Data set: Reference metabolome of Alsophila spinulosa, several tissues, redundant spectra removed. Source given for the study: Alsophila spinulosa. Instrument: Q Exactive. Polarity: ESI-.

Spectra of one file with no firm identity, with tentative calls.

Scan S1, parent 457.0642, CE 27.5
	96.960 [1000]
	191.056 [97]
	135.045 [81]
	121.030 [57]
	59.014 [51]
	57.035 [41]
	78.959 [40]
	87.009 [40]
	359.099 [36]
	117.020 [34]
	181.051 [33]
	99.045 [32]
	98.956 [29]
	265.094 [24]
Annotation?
Ion C15H21O14S-, likely [M-H]- of C15H22O14S; structure open. Confidence 0.83.

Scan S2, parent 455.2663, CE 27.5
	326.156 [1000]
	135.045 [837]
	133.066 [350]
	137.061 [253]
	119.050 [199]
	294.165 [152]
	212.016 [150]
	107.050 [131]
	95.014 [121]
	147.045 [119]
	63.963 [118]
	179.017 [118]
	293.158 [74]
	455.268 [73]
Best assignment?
Small ions: 107.050 C7H7O-, 95.014 C5H3O2-. No formula scored well. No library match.

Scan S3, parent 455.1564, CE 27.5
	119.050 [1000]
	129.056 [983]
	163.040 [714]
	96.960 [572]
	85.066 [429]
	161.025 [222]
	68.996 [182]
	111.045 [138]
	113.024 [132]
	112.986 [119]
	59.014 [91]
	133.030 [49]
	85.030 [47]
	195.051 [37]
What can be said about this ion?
Small ions: 129.056 C6H9O3-, 113.024 C5H5O3-, 111.045 C6H7O2-, 85.066 C5H9O-, 59.014 C2H3O2-. No formula scored well. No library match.

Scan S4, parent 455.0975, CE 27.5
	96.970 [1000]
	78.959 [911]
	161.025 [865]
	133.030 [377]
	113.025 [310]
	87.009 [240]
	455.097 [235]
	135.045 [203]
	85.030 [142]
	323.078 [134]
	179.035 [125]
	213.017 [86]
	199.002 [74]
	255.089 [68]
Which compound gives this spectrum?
Likely flavin mononucleotide, Cc1cc2nc3c(O)nc(=O)nc-3n(CC(O)C(O)C(O)COP(=O)(O)O)c2cc1C (C17H21N4O9P, [M-H]-). Class: Pteridines and derivatives. Confidence 0.78.
Candidates for C17H21N4O9P [M-H]-, with the chance of each: flavin mononucleotide, Cc1cc2nc3c(O)nc(=O)nc-3n(CC(O)C(O)C(O)COP(=O)(O)O)c2cc1C (0.78); Cc1cc2nc3c(=O)[nH]c(=O)nc-3n(CC(O)C(OP(=O)(O)O)C(O)CO)c2cc1C (0.09); Cc1ccc2c(nc3c(=O)[nH]c(=O)nc-3n2CC(O)C(O)C(O)COP(=O)(O)O)c1C (0.05); Cc1cc2nc3c(=O)[nH]c(=O)nc-3n(CC(O)C(O)C(CO)OP(=O)(O)O)c2cc1C (0.04); none of these (0.04)

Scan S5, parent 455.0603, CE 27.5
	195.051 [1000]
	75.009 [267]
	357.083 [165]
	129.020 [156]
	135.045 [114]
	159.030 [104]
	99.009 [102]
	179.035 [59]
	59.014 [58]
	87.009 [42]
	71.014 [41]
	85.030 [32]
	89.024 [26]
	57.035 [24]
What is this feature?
Neutral losses: H3PO4 to 357.083. Small ions: 159.030 C6H7O5-, 129.020 C5H5O4-, 99.009 C4H3O3-, 75.009 C2H3O3-, 59.014 C2H3O2-. Ranked ion formulas (unconfirmed): C15H20O14P- 0.46. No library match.

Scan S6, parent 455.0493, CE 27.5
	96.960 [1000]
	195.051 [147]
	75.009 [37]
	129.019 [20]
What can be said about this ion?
Ranked ion formulas (unconfirmed): C15H19O14S- 0.70. The first would be C15H20O14S as [M-H]-. Assuming C15H19O14S-: fragments: 195.051 C6H11O7-, 96.960 HO4S-. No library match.

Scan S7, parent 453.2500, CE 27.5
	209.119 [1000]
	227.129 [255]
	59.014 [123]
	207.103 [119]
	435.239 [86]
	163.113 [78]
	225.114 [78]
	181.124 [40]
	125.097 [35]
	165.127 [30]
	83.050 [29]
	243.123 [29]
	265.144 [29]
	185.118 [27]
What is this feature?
Ion C24H37O8-, likely [M-H]- of C24H38O8; structure open. Confidence 0.87.

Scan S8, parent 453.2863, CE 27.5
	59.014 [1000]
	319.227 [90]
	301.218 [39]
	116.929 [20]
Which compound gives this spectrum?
Tentative composition C25H41O7-. Confidence 0.73.
